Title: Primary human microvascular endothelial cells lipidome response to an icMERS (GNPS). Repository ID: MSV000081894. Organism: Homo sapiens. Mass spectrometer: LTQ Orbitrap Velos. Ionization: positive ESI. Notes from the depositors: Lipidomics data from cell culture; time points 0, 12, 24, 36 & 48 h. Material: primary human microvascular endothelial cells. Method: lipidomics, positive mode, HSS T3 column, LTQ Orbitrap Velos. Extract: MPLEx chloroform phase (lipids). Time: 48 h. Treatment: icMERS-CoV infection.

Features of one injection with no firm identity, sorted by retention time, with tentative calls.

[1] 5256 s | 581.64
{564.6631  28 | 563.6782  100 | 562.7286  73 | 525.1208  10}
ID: Likely inorganic or metal-containing ion. Estimated probability 0.80.

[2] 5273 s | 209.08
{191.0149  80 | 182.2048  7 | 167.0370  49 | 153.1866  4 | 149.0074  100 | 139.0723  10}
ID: Likely siloxane background ion. This scan alone may not settle the call. Estimated probability 0.93.

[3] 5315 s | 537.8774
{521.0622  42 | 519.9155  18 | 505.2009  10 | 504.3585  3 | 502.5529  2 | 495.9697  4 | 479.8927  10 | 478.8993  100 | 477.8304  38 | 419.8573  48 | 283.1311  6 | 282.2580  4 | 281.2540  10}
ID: Likely inorganic or metal-containing ion. This scan alone may not settle the call. Estimated probability 0.78.

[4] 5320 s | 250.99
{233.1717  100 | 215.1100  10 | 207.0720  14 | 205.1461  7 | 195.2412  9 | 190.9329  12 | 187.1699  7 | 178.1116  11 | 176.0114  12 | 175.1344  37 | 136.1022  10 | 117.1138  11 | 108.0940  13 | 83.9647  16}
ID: Likely inorganic or metal-containing ion. This scan alone may not settle the call. Estimated probability 0.78.

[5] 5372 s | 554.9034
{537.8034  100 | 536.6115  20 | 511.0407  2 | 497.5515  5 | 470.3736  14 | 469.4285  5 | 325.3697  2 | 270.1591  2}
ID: Likely inorganic or metal-containing ion. This scan alone may not settle the call. Estimated probability 0.68.

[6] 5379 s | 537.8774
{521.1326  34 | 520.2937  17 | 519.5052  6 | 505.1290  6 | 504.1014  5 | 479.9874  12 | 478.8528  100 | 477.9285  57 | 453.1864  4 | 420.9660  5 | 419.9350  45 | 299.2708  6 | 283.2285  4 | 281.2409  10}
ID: Likely inorganic or metal-containing ion. This scan alone may not settle the call. Estimated probability 0.78.
